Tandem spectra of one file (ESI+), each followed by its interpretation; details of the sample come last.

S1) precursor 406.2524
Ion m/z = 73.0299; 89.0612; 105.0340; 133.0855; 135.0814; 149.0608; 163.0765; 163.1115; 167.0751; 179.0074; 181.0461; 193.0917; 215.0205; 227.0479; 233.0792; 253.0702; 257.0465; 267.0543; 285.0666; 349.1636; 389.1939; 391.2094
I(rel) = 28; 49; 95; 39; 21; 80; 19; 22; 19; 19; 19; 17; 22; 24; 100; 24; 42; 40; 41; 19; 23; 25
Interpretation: Small ions: 89.0612 C4H9O2+, 73.0299 C3H5O2+. RT 3.8 min.

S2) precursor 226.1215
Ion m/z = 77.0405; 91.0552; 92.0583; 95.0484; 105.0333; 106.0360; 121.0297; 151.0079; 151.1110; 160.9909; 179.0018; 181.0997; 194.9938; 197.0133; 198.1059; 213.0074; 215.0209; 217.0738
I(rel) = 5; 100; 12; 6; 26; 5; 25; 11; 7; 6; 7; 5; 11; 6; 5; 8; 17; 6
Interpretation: Formula candidates: C8H21NO4P+ (49% of fragment height). Small ions: 91.0552 C7H7+. RT 5.3 min.

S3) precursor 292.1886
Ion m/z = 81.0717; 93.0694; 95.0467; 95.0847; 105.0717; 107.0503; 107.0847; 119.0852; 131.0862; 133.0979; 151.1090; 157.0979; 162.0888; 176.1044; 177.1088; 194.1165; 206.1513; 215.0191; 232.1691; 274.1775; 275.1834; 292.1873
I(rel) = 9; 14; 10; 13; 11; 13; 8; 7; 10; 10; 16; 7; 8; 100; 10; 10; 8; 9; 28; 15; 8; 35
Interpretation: Formula candidates: C12H26N3O5+ (92% of fragment height). The first would be C12H25N3O5 as [M+H]+. Assuming C12H26N3O5+: assigned ions: 274.1775 C12H24N3O4+, 232.1691 C10H22N3O3+, 206.1513 C8H20N3O3+, 176.1044 C6H14N3O3+, 162.0888 C5H12N3O3+, 157.0979 C7H13N2O2+, 151.1090 C5H15N2O3+, 133.0979 C5H13N2O2+, 131.0862 C10H11+, 119.0852 C9H11+, 107.0847 C8H11+, 107.0503 C7H7O+, 105.0717 C8H9+, 95.0847 C7H11+, 93.0694 C7H9+, 81.0717 C6H9+. Precursor loses H2O to 274.1775, C2H4O2 to 232.1691. RT 5.7 min.

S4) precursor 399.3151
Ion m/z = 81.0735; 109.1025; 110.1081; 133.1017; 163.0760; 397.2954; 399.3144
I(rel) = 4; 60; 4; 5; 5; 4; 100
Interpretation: Formula candidates: C23H43O5+ (89% of fragment height). Small ions: 109.1025 C8H13+. RT 8.7 min.

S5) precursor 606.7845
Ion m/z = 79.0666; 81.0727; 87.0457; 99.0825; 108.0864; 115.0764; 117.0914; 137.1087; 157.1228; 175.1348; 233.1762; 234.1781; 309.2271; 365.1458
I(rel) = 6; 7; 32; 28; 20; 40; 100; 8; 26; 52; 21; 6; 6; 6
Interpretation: Small ions: 137.1087 C8H13N2+, 99.0825 C6H11O+, 87.0457 C4H7O2+. RT 10.7 min.

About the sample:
Organism: Homo sapiens
Mass spectrometer: maXis
Preparation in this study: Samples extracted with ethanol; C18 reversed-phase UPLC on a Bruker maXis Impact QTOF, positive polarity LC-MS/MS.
Run details: clinical group: healthy late preterm infant; method: C18 RP-UPLC maXis Impact positive mode; material: oral cavity swab
Keywords: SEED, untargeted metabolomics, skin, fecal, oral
